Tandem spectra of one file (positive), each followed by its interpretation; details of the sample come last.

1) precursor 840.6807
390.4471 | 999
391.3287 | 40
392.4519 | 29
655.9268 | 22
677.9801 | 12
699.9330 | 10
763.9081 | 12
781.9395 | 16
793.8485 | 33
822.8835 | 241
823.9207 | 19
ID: Composition C49H95NO7P+; not identified further. A better scan would help confirm this. Some main peaks are unassigned, so the spectrum may be mixed. RT = 67.1 min

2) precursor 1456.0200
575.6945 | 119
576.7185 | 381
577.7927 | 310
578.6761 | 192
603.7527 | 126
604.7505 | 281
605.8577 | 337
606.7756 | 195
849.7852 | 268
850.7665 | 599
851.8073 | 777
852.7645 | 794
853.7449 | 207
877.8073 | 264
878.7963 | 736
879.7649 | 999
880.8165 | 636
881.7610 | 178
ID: Ion formula probably C81H149O17P2+. This ion alone may not settle the call. Some main peaks are unassigned, so the spectrum may be mixed. RT = 67.0 min

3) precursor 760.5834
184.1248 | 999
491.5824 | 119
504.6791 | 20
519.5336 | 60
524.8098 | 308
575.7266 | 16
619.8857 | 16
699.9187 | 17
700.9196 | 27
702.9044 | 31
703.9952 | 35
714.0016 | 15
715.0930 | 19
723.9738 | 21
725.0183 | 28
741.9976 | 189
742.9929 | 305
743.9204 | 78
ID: Ion formula probably C42H83NO8P+. A better scan would help confirm this. RT = 67.1 min

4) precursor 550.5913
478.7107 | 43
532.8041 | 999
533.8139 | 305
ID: Ion formula probably C37H76NO+. RT = 67.0 min

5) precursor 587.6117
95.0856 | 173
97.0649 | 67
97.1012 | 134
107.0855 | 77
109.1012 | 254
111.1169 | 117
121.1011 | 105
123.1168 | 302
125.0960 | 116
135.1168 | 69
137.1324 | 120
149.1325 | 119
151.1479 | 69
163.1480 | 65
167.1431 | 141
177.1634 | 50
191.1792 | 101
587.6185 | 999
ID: Ranked ion formulas (unconfirmed): C41H79O+ (97% of fragment height). If C41H79O+: main product ions: 191.1792 C14H23+, 177.1634 C13H21+, 167.1431 C11H19O+, 163.1480 C12H19+, 151.1479 C11H19+, 149.1325 C11H17+, 137.1324 C10H17+, 135.1168 C10H15+, 125.0960 C8H13O+, 123.1168 C9H15+, 121.1011 C9H13+, 111.1169 C8H15+, 109.1012 C8H13+, 107.0855 C8H11+, 97.1012 C7H13+, 97.0649 C6H9O+, 95.0856 C7H11+. RT = 67.0 min

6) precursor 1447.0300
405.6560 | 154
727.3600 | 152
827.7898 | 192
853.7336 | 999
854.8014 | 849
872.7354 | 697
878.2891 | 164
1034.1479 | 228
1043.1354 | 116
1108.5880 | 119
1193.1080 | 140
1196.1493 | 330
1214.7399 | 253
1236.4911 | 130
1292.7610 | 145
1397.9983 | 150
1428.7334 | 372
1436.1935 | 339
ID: Ion formula probably C79H150NO17P2+. This ion alone may not settle the call. Some main peaks are unassigned, so the spectrum may be mixed. RT = 67.1 min

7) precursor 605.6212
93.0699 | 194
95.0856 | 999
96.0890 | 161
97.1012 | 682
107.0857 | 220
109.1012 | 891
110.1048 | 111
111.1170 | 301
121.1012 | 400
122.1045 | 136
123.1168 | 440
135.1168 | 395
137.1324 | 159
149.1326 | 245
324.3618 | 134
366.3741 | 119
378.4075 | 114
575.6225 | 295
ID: Ranked ion formulas (unconfirmed): C41H81O2+ (74% of fragment height). Fragments with one fitting formula: 149.1326 C11H17+, 137.1324 C10H17+, 135.1168 C10H15+, 123.1168 C9H15+, 121.1012 C9H13+, 111.1170 C8H15+, 109.1012 C8H13+, 107.0857 C8H11+, 97.1012 C7H13+, 95.0856 C7H11+, 93.0699 C7H9+. RT = 67.0 min

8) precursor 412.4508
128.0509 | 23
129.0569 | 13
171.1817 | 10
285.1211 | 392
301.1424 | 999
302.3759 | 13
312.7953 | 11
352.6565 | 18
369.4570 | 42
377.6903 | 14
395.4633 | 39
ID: Ion formula probably C27H58NO+. A better scan would help confirm this. Some main peaks are unassigned, so the spectrum may be mixed. RT = 67.0 min

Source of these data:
Sample origin: Homo sapiens
Instrument: LTQ Orbitrap Velos
Sample metadata: time: 48 h; method: lipidomics LC-MS/MS positive mode, HSS T3 column, LTQ Orbitrap Velos; material: primary human airway epithelial cells; treatment: mock infection
Project: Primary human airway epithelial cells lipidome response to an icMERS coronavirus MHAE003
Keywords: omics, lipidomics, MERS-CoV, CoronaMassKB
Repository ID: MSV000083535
